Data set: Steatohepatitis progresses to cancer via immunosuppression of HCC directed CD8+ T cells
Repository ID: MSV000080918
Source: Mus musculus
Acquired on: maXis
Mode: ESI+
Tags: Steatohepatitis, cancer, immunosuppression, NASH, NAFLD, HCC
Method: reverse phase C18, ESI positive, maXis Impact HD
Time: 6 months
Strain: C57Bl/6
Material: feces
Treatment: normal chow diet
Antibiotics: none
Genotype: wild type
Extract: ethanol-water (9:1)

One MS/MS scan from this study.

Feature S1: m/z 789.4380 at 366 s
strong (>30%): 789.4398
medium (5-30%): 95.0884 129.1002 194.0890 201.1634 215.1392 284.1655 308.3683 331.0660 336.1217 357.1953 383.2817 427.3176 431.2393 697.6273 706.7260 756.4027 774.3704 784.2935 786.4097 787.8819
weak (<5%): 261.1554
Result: Ion formula C41H66NaO13+; adduct and structure open.
